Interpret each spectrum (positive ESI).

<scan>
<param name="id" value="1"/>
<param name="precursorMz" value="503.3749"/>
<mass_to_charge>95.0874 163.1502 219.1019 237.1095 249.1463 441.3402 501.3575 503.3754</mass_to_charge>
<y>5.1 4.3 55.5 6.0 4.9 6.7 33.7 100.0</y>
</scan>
Fragments with one fitting formula: 163.1502 C12H19+, 95.0874 C7H11+. Eluted at 9.6 min.

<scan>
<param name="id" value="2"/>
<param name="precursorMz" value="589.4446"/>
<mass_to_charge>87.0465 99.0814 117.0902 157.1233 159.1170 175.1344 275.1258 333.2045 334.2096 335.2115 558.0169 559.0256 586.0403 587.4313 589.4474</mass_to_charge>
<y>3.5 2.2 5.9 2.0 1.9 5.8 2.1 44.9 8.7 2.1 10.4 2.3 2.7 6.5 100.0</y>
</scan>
Candidate ion formulas, none certain: C31H61N2O8+, score 0.13. Eluted at 10.5 min.

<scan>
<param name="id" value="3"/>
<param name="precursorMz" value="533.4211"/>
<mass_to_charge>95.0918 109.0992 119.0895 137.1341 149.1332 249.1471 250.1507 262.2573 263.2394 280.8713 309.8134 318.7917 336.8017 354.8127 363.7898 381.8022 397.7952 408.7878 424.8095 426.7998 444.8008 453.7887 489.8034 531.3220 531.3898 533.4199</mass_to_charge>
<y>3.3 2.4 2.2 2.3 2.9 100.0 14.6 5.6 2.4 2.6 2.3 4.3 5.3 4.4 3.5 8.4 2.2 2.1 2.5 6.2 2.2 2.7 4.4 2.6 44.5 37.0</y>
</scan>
Best ion formula, uncertain: C31H58NaO5+. Estimated probability 0.60. Eluted at 10.5 min.

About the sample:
Organism or sample type: Homo sapiens
MS platform: maXis
Preparation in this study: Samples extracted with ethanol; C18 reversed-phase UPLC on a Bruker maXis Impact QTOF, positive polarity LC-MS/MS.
Clinical group: healthy late preterm infant
Material: oral cavity swab
Method: C18 RP-UPLC maXis Impact positive mode
Tags: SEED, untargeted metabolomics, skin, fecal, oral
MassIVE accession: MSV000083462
